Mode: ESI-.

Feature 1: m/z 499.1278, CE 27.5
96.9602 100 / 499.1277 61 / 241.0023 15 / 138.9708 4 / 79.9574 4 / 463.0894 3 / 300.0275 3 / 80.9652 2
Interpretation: Tentative formulas, best first: C22H27O11S- (86% of fragment height).

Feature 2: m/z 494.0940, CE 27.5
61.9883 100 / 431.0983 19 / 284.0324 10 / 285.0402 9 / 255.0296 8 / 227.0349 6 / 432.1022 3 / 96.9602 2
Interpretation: Tentative formulas, best first: C22H24NO8S2- (94% of fragment height). If C22H24NO8S2-: fragment formulas: 285.0402 C15H9O6-, 227.0349 C13H7O4-.

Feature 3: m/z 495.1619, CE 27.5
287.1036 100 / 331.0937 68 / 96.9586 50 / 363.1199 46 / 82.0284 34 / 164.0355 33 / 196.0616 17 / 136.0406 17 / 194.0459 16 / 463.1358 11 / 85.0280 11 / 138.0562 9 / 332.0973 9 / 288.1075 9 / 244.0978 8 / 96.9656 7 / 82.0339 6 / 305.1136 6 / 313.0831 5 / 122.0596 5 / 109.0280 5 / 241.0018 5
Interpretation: Mass differences fit CH4O to 463.1358, C5H8O4 to 363.1199. Low-mass fragments fit 138.0562 C7H8NO2-.

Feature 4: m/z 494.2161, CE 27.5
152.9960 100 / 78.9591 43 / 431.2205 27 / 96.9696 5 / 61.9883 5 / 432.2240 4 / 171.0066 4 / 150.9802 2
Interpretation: C21H37NO10P-; most likely C21H38NO10P as [M-H]-. No structure assigned. Class: Glycerophospholipids. (p = 0.83).
Fragment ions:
152.9960 C3H6O5P-
96.9696 H2O4P-
78.9591 O3P-

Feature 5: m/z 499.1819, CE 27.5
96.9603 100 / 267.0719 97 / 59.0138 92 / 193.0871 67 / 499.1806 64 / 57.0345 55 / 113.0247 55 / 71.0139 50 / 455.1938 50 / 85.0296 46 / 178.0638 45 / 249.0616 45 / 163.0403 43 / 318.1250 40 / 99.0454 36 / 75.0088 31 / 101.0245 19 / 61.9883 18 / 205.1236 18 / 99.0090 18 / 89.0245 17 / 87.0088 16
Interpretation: The ion is C23H31O12-. (p = 0.99).
Fragment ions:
499.1806 C23H31O12- precursor
455.1938 C22H31O10- (loss of CO2)
267.0719 C9H15O9-
249.0616 C9H13O8-
205.1236 C13H17O2-
193.0871 C11H13O3-
178.0638 C10H10O3-•
163.0403 C9H7O3-
113.0247 C5H5O3-
101.0245 C4H5O3-
99.0454 C5H7O2-
99.0090 C4H3O3-
89.0245 C3H5O3-
87.0088 C3H3O3-
85.0296 C4H5O2-
75.0088 C2H3O3-
71.0139 C3H3O2-
59.0138 C2H3O2-
57.0345 C3H5O-

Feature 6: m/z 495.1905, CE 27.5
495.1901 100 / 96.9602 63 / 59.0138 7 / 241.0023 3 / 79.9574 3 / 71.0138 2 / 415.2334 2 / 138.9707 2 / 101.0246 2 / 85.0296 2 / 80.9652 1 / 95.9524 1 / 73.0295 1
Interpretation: Tentative formulas, best first: C21H35O11S- (94% of fragment height). Low-mass fragments fit 59.0138 C2H3O2-.

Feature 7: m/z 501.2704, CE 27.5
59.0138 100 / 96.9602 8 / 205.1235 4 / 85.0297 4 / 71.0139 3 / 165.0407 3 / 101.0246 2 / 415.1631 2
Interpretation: Tentative formulas, best first: C25H41O10- (77% of fragment height); C26H45O5S2- (85% of fragment height). Low-mass fragments fit 59.0138 C2H3O2-.

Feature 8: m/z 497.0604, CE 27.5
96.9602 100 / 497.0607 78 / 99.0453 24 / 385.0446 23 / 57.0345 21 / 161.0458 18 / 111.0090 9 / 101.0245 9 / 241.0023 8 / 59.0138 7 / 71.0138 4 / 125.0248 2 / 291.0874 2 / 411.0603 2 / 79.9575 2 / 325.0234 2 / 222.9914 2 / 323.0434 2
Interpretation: Tentative formulas, best first: C17H21O15S- (98% of fragment height). Low-mass fragments fit 161.0458 C6H9O5-, 111.0090 C5H3O3-, 101.0245 C4H5O3-, 99.0453 C5H7O2-, 59.0138 C2H3O2-, 57.0345 C3H5O-.

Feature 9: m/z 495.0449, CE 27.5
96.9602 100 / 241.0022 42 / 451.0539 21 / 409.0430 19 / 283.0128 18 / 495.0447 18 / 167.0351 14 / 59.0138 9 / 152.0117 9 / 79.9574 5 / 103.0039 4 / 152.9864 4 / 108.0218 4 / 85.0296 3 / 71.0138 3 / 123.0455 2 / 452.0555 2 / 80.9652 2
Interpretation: Tentative formulas, best first: C17H19O15S- (95% of fragment height). Low-mass fragments fit 59.0138 C2H3O2-.

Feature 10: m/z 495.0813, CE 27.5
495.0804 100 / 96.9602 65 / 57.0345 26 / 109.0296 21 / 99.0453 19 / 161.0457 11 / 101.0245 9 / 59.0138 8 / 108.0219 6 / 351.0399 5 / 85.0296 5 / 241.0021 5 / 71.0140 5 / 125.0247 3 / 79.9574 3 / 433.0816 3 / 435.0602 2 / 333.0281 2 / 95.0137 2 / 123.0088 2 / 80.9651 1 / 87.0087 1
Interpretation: Ion formula probably C18H23O14S-. (p = 0.57).
Fragment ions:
495.0804 C18H23O14S- precursor
433.0816 C17H21O11S- (loss of CH2O3)
351.0399 C12H15O10S-
241.0021 C6H9O8S-
161.0457 C6H9O5-
125.0247 C6H5O3-
109.0296 C6H5O2-
101.0245 C4H5O3-
99.0453 C5H7O2-
96.9602 HO4S-
85.0296 C4H5O2-
71.0140 C3H3O2-
59.0138 C2H3O2-
57.0345 C3H5O-

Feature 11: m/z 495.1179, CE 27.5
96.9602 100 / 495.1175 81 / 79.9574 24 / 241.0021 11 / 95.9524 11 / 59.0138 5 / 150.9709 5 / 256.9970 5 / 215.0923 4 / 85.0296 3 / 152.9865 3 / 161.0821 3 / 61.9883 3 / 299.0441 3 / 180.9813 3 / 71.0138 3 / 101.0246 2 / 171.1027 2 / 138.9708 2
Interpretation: C19H27O13S-; most likely C19H28O13S as [M-H]-. No structure assigned. (p = 0.78).
Fragment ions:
495.1175 C19H27O13S- precursor
256.9970 C6H9O9S-
241.0021 C6H9O8S-
150.9709 C3H3O5S-
96.9602 HO4S-
59.0138 C2H3O2-

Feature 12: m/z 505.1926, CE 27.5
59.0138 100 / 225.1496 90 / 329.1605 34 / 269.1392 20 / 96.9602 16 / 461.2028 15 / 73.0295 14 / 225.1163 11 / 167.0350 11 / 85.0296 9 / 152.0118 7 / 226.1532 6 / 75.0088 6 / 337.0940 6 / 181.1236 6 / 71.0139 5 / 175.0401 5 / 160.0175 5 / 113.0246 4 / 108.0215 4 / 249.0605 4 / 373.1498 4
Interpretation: C22H33O13-; most likely C22H34O13 as [M-H]-. No structure assigned. (p = 0.75).
Fragment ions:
461.2028 C21H33O11- (loss of CO2)
329.1605 C16H25O7-
269.1392 C14H21O5-
225.1496 C13H21O3-
181.1236 C11H17O2-
175.0401 C10H7O3-
167.0350 C8H7O4-
113.0246 C5H5O3-
85.0296 C4H5O2-
75.0088 C2H3O3-
73.0295 C3H5O2-
71.0139 C3H3O2-
59.0138 C2H3O2-

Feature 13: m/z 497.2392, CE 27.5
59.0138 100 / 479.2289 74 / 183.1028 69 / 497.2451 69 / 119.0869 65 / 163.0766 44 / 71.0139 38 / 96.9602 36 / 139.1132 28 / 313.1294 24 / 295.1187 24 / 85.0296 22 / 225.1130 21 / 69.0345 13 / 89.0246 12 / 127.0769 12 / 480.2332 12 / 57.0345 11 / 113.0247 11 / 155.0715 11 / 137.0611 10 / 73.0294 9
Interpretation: Tentative formulas, best first: C25H37O10- (91% of fragment height); C26H33N4O6- (91% of fragment height). Top candidate: [M-H]- of C25H38O10. If C25H37O10-: assigned ions: 479.2289 C25H35O9-, 313.1294 C15H21O7-, 295.1187 C15H19O6-, 225.1130 C12H17O4-, 183.1028 C10H15O3-, 163.0766 C10H11O2-, 155.0715 C8H11O3-, 139.1132 C9H15O-, 137.0611 C8H9O2-, 127.0769 C7H11O2-, 119.0869 C9H11-, 113.0247 C5H5O3-, 89.0246 C3H5O3-, 85.0296 C4H5O2-, 73.0294 C3H5O2-, 71.0139 C3H3O2-, 69.0345 C4H5O-, 59.0138 C2H3O2-, 57.0345 C3H5O-. Mass differences fit H2O to 479.2289.

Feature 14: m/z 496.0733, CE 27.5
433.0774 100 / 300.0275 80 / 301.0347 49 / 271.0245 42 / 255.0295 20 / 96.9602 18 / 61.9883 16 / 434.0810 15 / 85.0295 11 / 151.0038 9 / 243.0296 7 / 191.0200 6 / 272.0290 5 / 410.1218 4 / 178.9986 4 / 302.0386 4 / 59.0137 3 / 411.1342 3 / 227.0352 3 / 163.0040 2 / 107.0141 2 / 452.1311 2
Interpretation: Tentative formulas, best first: C21H22NO9S2- (87% of fragment height). If C21H22NO9S2-: assigned ions: 301.0347 C15H9O7-, 243.0296 C13H7O5-, 96.9602 HO4S-, 85.0295 C4H5O2-.

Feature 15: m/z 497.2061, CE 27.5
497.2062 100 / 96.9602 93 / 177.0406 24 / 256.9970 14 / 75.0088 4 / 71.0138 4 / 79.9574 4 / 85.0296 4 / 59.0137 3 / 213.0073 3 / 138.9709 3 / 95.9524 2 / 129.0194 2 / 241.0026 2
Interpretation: Tentative formulas, best first: C21H37O11S- (95% of fragment height).

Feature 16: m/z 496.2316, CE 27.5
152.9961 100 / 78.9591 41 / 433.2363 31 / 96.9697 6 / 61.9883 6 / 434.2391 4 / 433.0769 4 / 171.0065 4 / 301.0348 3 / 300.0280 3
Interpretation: C21H39NO10P-; most likely C21H40NO10P as [M-H]-. No structure assigned. Class: Glycerophospholipids. (p = 0.76).
Fragment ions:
152.9961 C3H6O5P-
96.9697 H2O4P-
78.9591 O3P-

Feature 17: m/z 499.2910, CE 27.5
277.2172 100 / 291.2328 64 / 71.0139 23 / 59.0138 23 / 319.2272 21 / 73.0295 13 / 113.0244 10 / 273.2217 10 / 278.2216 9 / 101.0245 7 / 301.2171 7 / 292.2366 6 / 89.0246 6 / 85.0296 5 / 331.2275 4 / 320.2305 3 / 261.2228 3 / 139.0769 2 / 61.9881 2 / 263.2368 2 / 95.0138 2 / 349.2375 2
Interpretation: Ion formula probably C26H43O9-. (p = 0.54).
Fragment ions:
319.2272 C20H31O3-
301.2171 C20H29O2-
291.2328 C19H31O2-
277.2172 C18H29O2-
273.2217 C19H29O-
113.0244 C5H5O3-
101.0245 C4H5O3-
89.0246 C3H5O3-
85.0296 C4H5O2-
73.0295 C3H5O2-
71.0139 C3H3O2-
59.0138 C2H3O2-

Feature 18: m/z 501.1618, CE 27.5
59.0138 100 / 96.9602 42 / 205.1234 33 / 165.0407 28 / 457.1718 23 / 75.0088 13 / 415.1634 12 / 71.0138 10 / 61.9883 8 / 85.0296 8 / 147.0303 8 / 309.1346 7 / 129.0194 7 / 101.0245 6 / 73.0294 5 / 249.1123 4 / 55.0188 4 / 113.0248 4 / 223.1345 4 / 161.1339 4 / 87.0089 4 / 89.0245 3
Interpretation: Mass differences fit C3H2O3 to 415.1634. Low-mass fragments fit 147.0303 C5H7O5-, 129.0194 C5H5O4-, 101.0245 C4H5O3-, 85.0296 C4H5O2-, 75.0088 C2H3O3-, 71.0138 C3H3O2-, 59.0138 C2H3O2-.

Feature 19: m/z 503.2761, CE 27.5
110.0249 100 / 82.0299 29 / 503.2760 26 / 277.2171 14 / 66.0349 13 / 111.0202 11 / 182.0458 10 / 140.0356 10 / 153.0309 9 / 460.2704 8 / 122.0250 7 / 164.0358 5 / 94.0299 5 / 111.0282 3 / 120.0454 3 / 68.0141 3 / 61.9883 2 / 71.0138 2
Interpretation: Tentative formulas, best first: C27H39N2O7- (95% of fragment height). Low-mass fragments fit 153.0309 C6H5N2O3-, 140.0356 C6H6NO3-, 111.0202 C4H3N2O2-, 110.0249 C5H4NO2-, 82.0299 C4H4NO-, 66.0349 C4H4N-.

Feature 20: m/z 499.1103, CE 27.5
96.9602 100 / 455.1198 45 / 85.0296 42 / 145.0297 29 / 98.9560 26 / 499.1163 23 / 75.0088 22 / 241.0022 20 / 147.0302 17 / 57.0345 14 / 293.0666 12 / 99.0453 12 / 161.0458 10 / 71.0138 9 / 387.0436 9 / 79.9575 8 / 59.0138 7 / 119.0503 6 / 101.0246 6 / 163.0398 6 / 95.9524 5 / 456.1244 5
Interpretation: Low-mass fragments fit 161.0458 C6H9O5-, 147.0302 C5H7O5-, 101.0246 C4H5O3-, 99.0453 C5H7O2-, 85.0296 C4H5O2-, 75.0088 C2H3O3-, 71.0138 C3H3O2-, 59.0138 C2H3O2-, 57.0345 C3H5O-.

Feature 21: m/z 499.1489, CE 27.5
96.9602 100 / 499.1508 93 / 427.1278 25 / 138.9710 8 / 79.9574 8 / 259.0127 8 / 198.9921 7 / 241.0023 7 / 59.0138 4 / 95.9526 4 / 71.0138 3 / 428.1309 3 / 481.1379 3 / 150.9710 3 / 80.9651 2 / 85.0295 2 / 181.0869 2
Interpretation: Tentative formulas, best first: C19H31O13S- (91% of fragment height); C20H27N4O9S- (88% of fragment height).

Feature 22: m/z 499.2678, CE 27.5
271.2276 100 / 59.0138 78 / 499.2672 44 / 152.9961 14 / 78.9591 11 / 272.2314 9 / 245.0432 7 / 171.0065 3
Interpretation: A weak lead: LPG 16:0;O, C22H45O10P, [M-H]-. (p = 0.68).
Fragment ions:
499.2672 C22H44O10P- precursor
271.2276 C16H31O3-
245.0432 C6H14O8P-
152.9961 C3H6O5P-
78.9591 O3P-
59.0138 C2H3O2-

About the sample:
Species named by the depositors: Pithecellobium dulce
MS platform: Q Exactive
Project: Reference metabolome of Pithecellobium dulce, several tissues, redundant spectra removed
